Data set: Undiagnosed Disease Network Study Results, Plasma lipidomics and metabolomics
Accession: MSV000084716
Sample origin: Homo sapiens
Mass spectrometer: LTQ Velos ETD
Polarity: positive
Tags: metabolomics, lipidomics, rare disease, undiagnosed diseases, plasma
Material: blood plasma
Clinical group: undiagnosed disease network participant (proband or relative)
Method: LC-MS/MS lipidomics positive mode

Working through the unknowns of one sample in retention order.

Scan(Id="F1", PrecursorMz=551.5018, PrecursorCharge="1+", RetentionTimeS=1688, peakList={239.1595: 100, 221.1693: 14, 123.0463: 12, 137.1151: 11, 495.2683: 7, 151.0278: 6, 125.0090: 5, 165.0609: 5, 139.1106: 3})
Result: The ion is C35H67O4+. This scan alone may not settle the call.

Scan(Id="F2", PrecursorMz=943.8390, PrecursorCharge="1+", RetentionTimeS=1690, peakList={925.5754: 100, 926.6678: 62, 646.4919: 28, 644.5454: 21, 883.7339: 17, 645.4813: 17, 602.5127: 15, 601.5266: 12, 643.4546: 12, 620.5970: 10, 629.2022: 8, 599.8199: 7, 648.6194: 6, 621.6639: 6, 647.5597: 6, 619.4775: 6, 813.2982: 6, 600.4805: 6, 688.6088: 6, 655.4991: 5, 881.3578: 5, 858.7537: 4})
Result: Best ion formula, uncertain: C59H111N2O6+. Another ion of the same compound would help confirm this. Some main peaks are unassigned, so the spectrum may be mixed.

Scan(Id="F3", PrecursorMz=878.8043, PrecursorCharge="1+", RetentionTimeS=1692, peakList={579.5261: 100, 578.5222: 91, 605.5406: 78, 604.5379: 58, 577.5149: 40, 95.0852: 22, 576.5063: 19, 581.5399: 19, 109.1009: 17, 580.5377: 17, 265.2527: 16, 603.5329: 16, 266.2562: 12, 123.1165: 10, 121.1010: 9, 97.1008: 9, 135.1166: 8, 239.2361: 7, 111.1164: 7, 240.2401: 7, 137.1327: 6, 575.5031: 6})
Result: Best ion formula, uncertain: C55H106NO6+. What was isolated is the M+2 isotope of that ion.

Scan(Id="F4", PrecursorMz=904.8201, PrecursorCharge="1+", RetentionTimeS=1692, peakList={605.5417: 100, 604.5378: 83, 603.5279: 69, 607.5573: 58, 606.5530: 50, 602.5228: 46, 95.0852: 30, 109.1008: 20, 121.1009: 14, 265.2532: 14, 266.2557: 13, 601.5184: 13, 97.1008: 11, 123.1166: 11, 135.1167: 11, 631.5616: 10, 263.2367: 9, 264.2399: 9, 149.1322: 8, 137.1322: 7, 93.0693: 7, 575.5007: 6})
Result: The ion is C57H108NO6+. What was isolated is the M+2 isotope of that ion.

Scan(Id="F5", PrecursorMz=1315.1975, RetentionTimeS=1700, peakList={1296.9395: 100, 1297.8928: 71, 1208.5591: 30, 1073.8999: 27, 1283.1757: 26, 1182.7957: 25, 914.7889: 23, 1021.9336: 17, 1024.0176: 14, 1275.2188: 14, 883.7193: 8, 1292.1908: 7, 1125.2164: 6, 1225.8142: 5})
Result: Best ion formula, uncertain: C90H156NO4+. Another ion of the same compound would help confirm this.

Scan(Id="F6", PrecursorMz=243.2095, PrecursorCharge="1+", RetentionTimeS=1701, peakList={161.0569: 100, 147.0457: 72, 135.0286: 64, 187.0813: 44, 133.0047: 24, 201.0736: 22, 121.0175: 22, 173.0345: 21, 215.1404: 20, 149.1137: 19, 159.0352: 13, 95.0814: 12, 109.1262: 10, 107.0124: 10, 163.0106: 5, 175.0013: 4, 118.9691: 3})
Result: The ion is C18H27+. This scan alone may not settle the call. Some main peaks are unassigned, so the spectrum may be mixed.

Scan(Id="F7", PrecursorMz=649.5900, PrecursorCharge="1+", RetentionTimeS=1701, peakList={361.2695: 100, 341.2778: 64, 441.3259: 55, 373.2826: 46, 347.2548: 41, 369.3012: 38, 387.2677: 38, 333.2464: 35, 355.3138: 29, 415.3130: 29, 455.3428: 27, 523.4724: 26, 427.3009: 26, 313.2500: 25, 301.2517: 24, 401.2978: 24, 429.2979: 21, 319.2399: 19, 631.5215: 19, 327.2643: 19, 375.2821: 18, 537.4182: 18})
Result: Best ion formula, uncertain: C45H77O2+. This scan alone may not settle the call. Some main peaks are unassigned, so the spectrum may be mixed.

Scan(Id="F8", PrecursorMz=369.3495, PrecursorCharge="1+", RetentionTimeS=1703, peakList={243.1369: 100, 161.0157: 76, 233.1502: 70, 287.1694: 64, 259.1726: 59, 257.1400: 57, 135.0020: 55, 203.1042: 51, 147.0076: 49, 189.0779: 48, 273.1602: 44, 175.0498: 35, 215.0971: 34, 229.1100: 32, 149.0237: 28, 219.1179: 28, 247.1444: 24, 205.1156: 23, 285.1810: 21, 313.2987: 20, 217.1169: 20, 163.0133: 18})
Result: The ion is C27H45+. This scan alone may not settle the call. Some main peaks are unassigned, so the spectrum may be mixed.

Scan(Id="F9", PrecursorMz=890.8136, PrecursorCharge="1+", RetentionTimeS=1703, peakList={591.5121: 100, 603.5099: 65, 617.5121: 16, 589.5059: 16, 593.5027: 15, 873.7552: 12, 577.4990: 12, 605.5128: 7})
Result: The ion is C56H108NO6+. Some main peaks are unassigned, so the spectrum may be mixed.

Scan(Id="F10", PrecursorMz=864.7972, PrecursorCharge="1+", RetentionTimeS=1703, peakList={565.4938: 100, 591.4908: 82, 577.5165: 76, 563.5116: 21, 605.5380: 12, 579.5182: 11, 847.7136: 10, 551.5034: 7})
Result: The ion is C54H106NO6+. Some main peaks are unassigned, so the spectrum may be mixed.

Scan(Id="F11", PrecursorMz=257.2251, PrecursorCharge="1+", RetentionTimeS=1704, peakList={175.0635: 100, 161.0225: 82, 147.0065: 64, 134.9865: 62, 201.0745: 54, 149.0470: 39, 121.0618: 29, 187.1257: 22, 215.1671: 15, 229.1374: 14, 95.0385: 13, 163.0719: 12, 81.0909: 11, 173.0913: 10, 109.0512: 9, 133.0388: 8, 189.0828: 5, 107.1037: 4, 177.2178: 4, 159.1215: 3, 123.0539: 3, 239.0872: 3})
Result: Best ion formula, uncertain: C19H29+. This scan alone may not settle the call. Some main peaks are unassigned, so the spectrum may be mixed.

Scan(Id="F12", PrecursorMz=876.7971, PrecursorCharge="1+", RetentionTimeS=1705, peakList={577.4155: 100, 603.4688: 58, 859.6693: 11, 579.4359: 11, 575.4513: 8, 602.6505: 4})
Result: Best ion formula, uncertain: C55H106NO6+. Some main peaks are unassigned, so the spectrum may be mixed.

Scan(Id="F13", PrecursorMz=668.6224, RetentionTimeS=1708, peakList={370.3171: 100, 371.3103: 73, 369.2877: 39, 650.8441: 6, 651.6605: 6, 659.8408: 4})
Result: Best ion formula, uncertain: C45H80NO2+. What was isolated is the M+2 isotope of that ion.

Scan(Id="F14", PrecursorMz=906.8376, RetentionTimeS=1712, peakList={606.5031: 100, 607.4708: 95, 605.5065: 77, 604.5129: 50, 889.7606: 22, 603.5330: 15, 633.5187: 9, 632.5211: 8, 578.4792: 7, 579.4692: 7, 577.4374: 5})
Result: Best ion formula, uncertain: C57H110NO6+. What was isolated is the M+2 isotope of that ion.

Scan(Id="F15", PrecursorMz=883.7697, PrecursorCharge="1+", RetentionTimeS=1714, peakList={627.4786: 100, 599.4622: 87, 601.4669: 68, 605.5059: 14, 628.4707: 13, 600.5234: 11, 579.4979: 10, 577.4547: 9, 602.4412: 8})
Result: The ion is C55H104NaO6+. This scan alone may not settle the call.
